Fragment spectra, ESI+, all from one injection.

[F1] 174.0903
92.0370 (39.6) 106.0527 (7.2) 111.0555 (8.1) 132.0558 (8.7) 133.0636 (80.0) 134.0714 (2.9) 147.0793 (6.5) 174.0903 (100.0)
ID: By mass alone: 132.0558 C7H6N3+. RT = 737 s

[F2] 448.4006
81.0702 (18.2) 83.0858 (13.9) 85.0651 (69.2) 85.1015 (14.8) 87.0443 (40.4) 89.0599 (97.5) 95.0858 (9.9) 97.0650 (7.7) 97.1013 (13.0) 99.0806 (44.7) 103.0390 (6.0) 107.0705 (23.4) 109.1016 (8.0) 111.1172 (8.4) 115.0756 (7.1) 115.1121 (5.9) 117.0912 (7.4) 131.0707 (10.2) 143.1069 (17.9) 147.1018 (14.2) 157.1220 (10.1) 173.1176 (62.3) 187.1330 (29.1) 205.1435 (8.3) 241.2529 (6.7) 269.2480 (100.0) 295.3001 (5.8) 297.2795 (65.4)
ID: Ranked ion formulas (unconfirmed): C25H54NO5+ 0.68. Top candidate: [M+NH4]+ of C25H50O5. By mass alone: 173.1176 C9H17O3+, 99.0806 C6H11O+, 89.0599 C4H9O2+, 87.0443 C4H7O2+, 85.0651 C5H9O+. RT = 735 s

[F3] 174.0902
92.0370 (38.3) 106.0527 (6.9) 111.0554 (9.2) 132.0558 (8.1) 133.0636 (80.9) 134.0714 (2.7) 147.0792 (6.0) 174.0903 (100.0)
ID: By mass alone: 132.0558 C7H6N3+. RT = 732 s

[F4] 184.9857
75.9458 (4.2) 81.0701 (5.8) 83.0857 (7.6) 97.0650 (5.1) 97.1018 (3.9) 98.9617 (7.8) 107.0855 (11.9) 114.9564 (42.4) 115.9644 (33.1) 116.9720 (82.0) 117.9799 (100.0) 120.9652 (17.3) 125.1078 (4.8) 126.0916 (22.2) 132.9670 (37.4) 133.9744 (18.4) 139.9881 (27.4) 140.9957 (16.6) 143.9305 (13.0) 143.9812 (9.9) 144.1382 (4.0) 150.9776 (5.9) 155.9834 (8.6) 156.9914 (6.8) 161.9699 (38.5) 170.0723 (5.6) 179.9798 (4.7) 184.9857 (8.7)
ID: Likely inorganic or metal-containing ion. RT = 730 s

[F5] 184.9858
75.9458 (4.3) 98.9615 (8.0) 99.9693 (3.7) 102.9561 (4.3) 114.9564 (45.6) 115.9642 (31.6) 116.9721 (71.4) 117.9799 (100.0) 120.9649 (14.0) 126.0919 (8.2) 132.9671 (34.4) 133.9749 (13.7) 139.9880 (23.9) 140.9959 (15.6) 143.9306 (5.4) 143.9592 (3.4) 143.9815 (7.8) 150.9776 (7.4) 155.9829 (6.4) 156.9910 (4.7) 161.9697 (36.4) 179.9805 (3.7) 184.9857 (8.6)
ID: Likely inorganic or metal-containing ion. RT = 737 s

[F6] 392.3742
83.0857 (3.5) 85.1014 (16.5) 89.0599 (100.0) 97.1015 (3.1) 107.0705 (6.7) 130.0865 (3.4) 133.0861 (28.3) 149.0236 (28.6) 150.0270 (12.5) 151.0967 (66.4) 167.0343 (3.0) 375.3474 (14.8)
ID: Likely 2-[2-(2-hexadecoxyethoxy)ethoxy]ethanol, CCCCCCCCCCCCCCCCOCCOCCOCCO or a close isomer (C22H46O4, [M+NH4]+). Likely class: Organooxygen compounds. RT = 716 s.
Possible structures for C22H46O4 [M+NH4]+ (probability): 2-[2-(2-hexadecoxyethoxy)ethoxy]ethanol, CCCCCCCCCCCCCCCCOCCOCCOCCO, p=0.71; none of these, p=0.29

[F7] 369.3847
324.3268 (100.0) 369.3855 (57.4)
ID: Likely Stearamidopropyl dimethylamine, CCCCCCCCCCCCCCCCCC(=O)NCCCN(C)C or a close isomer (C23H48N2O, [M+H]+). Likely class: Fatty Acyls. RT = 735 s.
Possible structures for C23H48N2O [M+H]+ (probability): Stearamidopropyl dimethylamine, CCCCCCCCCCCCCCCCCC(=O)NCCCN(C)C, p=0.81; none of these, p=0.19

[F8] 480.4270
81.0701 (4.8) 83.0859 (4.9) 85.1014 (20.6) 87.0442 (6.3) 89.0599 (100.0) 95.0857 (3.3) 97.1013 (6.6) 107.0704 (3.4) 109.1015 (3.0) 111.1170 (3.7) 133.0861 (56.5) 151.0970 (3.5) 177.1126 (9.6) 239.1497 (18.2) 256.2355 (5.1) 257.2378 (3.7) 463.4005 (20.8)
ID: Tentatively 2-[2-[2-[2-(2-hexadecoxyethoxy)ethoxy]ethoxy]ethoxy]ethanol, CCCCCCCCCCCCCCCCOCCOCCOCCOCCOCCO or a related isomer (C26H54O6, [M+NH4]+). RT = 715 s.
Possible structures for C26H54O6 [M+NH4]+ (probability): 2-[2-[2-[2-(2-hexadecoxyethoxy)ethoxy]ethoxy]ethoxy]ethanol, CCCCCCCCCCCCCCCCOCCOCCOCCOCCOCCO, p=0.67; none of these, p=0.33

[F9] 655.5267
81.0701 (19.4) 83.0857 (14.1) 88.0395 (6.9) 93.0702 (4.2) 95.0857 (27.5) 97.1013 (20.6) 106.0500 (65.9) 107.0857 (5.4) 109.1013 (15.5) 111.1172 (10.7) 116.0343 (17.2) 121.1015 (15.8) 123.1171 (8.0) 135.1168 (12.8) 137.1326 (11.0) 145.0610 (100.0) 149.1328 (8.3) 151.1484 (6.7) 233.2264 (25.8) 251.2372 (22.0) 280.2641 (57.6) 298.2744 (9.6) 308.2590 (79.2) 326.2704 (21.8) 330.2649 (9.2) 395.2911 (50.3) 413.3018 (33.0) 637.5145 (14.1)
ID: C37H71N2O7+; most likely C37H70N2O7 as [M+H]+. No structure assigned. RT = 738 s.
Possible structures for C37H70N2O7 [M+H]+ (probability): CC(C)CCCCCCCCCCCC(=O)OC(CCCCCCCCCCCC(C)C)CC(=O)NCC(=O)NC(CO)C(=O)O, p=0.30; NAGlySer 15:0/17:0, CCCCCCCCCCCCCCC(=O)OC(CCCCCCCC)CCCCCCCC(=O)NCC(=O)NC(CO)C(=O)O, p=0.03; none of these, p=0.67

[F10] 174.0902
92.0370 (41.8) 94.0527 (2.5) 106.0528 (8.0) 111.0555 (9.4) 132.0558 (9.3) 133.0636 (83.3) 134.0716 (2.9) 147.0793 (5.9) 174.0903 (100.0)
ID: By mass alone: 132.0558 C7H6N3+. RT = 722 s

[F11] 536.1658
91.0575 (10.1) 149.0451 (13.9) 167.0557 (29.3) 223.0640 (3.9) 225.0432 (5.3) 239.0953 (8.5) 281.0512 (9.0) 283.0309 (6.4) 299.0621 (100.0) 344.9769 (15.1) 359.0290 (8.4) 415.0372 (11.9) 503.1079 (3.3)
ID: Likely siloxane background ion. RT = 724 s

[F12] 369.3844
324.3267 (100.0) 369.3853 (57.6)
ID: Likely Stearamidopropyl dimethylamine, CCCCCCCCCCCCCCCCCC(=O)NCCCN(C)C or a close isomer (C23H48N2O, [M+H]+). Likely class: Fatty Acyls. RT = 722 s.
Possible structures for C23H48N2O [M+H]+ (probability): Stearamidopropyl dimethylamine, CCCCCCCCCCCCCCCCCC(=O)NCCCN(C)C, p=0.81; none of these, p=0.19

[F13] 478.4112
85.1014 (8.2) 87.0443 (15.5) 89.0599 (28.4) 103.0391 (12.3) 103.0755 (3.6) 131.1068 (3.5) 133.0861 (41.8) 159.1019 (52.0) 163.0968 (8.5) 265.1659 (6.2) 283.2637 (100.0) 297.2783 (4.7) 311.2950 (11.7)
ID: C26H56NO6+; most likely C26H52O6 as [M+NH4]+. No structure assigned. RT = 721 s

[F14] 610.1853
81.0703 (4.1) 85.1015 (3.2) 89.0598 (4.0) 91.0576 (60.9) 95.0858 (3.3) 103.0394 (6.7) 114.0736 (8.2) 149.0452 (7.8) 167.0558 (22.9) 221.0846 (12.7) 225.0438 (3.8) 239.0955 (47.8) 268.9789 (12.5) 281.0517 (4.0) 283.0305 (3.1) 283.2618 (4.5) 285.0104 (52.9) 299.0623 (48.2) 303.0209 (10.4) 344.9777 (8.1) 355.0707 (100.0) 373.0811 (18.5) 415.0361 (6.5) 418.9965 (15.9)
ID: Likely siloxane background ion. RT = 735 s

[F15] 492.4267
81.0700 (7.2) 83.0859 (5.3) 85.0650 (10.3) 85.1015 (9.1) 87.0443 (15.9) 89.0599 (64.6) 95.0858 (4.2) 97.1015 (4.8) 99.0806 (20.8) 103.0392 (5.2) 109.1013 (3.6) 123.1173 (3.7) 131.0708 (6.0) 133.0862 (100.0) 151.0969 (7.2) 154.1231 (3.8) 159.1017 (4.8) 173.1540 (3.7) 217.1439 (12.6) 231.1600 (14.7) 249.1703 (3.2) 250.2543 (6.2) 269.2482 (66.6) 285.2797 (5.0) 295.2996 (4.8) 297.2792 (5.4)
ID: Tentative composition C27H58NO6+. RT = 734 s

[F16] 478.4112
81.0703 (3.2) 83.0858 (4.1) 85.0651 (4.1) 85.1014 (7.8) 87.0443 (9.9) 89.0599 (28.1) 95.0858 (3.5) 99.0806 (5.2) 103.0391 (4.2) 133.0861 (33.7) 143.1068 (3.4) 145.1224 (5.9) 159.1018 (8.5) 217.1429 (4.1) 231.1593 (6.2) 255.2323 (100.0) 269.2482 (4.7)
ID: C26H56NO6+; most likely C26H52O6 as [M+NH4]+. No structure assigned. RT = 714 s

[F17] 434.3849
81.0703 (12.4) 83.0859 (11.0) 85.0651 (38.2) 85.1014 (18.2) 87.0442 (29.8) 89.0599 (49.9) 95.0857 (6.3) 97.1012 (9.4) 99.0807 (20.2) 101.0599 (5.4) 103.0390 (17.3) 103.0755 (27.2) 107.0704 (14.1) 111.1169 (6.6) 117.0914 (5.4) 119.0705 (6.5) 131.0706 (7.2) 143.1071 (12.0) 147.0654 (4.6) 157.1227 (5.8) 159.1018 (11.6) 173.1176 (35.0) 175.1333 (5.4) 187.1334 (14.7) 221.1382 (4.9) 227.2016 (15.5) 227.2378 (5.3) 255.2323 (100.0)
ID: Tentative composition C24H52NO5+. Another ion of the same compound would help confirm this. RT = 716 s

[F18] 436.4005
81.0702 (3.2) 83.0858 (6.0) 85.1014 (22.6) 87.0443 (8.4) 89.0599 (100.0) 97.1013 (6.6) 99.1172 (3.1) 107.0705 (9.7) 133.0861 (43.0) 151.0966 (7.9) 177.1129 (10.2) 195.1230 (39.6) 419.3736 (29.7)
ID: Likely 2-[2-[2-(2-hexadecoxyethoxy)ethoxy]ethoxy]ethanol, CCCCCCCCCCCCCCCCOCCOCCOCCOCCO or a close isomer (C24H50O5, [M+NH4]+). RT = 716 s.
Possible structures for C24H50O5 [M+NH4]+ (probability): 2-[2-[2-(2-hexadecoxyethoxy)ethoxy]ethoxy]ethanol, CCCCCCCCCCCCCCCCOCCOCCOCCOCCO, p=0.72; none of these, p=0.28

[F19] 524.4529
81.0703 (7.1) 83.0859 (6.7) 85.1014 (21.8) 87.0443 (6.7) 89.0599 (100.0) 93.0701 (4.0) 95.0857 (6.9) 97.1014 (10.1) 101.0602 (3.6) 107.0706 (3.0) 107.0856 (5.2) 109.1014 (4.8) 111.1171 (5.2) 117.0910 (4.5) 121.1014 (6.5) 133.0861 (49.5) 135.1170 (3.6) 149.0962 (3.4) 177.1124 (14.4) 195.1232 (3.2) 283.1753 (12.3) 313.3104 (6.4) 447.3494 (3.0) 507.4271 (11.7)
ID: Tentatively CCCCCCCCCCCCCCCCOCCOCCOCCOCCOCCOCCO or a related isomer (C28H58O7, [M+NH4]+). Likely class: Organooxygen compounds. RT = 714 s.
Possible structures for C28H58O7 [M+NH4]+ (probability): CCCCCCCCCCCCCCCCOCCOCCOCCOCCOCCOCCO, p=0.55; none of these, p=0.45

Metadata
Source given for the study: environmental samples
MS platform: Q Exactive
Preparation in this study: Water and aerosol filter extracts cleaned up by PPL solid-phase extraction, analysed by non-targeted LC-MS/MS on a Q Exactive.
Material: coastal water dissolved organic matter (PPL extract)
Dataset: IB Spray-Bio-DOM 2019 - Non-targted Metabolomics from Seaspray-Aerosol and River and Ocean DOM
